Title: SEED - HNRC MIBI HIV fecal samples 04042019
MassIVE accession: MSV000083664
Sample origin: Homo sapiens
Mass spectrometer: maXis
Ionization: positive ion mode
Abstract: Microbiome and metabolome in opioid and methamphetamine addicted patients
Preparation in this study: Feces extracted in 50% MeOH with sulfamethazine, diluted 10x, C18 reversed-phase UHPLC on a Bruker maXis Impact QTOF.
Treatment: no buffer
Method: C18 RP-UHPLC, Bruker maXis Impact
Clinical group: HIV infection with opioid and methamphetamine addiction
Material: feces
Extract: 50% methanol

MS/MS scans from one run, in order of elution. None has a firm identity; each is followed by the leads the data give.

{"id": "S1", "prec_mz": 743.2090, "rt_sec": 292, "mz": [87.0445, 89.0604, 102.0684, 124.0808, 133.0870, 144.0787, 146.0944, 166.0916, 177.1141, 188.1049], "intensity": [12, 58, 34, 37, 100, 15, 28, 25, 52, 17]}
Small ions: 89.0604 C4H9O2+, 87.0445 C4H7O2+. Often a marker: 89.0604 (polyethylene glycol unit); isomers are possible.

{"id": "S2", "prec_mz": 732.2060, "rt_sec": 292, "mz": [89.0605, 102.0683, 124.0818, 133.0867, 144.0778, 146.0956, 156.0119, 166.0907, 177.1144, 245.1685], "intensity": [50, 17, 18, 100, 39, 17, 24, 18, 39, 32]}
Small ions: 89.0605 C4H9O2+. Often a marker: 89.0605 (polyethylene glycol unit); isomers are possible.

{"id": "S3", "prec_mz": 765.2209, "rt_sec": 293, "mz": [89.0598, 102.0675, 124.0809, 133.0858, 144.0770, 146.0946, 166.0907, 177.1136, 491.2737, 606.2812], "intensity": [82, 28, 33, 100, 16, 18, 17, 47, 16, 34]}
Small ions: 89.0598 C4H9O2+. Often a marker: 89.0598 (polyethylene glycol unit); isomers are possible.

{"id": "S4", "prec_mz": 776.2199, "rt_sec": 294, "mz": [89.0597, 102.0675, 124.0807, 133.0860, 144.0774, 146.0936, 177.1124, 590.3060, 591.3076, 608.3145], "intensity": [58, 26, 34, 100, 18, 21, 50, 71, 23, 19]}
Small ions: 89.0597 C4H9O2+. Often a marker: 89.0597 (polyethylene glycol unit); isomers are possible.

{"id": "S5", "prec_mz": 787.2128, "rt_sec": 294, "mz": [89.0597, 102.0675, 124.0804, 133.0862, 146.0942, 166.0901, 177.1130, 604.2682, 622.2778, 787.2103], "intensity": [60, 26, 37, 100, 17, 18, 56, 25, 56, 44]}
Small ions: 89.0597 C4H9O2+. Often a marker: 89.0597 (polyethylene glycol unit); isomers are possible.

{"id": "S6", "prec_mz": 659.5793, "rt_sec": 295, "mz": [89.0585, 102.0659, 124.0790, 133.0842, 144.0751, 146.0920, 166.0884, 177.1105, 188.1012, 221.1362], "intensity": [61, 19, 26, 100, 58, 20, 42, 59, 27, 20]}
Small ions: 89.0585 C4H9O2+. Often a marker: 89.0585 (polyethylene glycol unit); isomers are possible.

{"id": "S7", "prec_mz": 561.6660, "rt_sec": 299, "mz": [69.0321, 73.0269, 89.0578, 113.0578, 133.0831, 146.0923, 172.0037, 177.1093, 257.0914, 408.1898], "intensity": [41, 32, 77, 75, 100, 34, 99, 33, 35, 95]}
Small ions: 73.0269 C3H5O2+.

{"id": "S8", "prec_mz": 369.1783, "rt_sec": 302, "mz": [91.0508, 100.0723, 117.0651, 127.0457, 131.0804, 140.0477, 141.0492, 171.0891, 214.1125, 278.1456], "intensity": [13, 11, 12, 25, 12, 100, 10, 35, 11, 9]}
Small ions: 131.0804 C5H11N2O2+, 117.0651 C4H9N2O2+.

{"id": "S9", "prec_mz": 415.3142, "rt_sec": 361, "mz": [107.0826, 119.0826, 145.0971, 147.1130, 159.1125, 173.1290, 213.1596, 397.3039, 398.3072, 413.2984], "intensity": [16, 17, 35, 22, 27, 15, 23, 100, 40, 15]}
Neutral losses: H2O to 397.3039.

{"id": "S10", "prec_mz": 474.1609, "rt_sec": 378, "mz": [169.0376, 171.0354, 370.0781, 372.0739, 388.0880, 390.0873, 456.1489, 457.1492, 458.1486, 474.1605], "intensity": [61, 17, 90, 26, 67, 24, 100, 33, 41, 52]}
Neutral losses: H2O to 456.1489. Formula candidates: C15H33NNaO12S+, score 0.16.

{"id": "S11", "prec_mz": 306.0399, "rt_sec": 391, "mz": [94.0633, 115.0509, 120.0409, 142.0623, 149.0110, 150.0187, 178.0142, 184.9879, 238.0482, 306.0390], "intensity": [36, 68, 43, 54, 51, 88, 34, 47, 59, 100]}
No confident match or formula.

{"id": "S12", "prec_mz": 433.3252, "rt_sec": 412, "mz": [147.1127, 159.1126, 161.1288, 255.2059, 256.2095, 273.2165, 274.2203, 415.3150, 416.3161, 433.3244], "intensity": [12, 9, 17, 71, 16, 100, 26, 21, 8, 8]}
Neutral losses: H2O to 415.3150. Formula candidates: C22H45N2O6+, score 0.29.

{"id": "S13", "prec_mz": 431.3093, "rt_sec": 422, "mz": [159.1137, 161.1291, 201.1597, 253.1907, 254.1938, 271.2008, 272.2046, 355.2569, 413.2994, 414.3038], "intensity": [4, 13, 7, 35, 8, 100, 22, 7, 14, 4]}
Neutral losses: H2O to 413.2994.

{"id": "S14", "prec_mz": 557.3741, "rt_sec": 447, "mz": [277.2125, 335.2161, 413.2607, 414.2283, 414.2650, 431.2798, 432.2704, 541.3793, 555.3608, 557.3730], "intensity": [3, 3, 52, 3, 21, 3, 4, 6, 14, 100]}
Formula candidates: C28H53N4O5S+, score 0.08.

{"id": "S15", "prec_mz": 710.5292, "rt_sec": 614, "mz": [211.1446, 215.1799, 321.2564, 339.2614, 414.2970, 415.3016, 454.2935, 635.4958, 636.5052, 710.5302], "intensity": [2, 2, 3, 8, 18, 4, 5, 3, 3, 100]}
Ion formula probably C44H72NO6+. This scan alone may not settle the call.
Chance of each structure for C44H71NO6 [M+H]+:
  CCC=CCC=CCC=CCCCCCCCC(=O)OC1CCC2(C)C(CCC3C2CC(O)C2(C)C(C(C)CCC(=O)NCC(=O)O)CCC32)C1 (0.30)
  none of these (0.70)
Peak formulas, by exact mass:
  215.1799 C16H23+
  321.2564 C24H33+
  454.2935 C28H40NO4+
  710.5302 C44H72NO6+ precursor
